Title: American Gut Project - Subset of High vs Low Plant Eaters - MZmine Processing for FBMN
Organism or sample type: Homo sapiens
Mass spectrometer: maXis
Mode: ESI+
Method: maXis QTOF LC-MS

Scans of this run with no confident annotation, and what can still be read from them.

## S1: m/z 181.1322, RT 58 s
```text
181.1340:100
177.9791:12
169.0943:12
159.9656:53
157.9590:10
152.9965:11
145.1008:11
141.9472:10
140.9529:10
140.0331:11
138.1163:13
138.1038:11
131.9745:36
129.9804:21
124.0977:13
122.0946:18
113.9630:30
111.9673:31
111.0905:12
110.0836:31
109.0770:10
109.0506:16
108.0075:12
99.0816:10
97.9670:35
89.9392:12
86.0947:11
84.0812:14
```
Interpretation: Small ions: 84.0812 C5H10N+. Often a marker: 84.0812 (lysine or pipecolate immonium); isomers are possible.

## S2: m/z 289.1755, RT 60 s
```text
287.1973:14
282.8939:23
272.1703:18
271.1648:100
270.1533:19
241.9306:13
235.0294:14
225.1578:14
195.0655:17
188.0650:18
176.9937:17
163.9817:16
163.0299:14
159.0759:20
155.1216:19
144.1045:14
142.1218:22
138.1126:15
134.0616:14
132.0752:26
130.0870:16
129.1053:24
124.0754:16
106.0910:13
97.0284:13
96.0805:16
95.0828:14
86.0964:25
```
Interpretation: Best ion formula, uncertain: C13H25N2O5+.

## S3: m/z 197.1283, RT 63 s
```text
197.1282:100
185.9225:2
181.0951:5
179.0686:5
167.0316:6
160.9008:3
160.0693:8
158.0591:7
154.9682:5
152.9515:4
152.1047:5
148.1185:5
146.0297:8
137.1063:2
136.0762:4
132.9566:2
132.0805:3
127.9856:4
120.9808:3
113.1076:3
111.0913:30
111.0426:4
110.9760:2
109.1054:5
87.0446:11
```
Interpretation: C10H17N2O2+; most likely C10H16N2O2 as [M+H]+. No structure assigned.
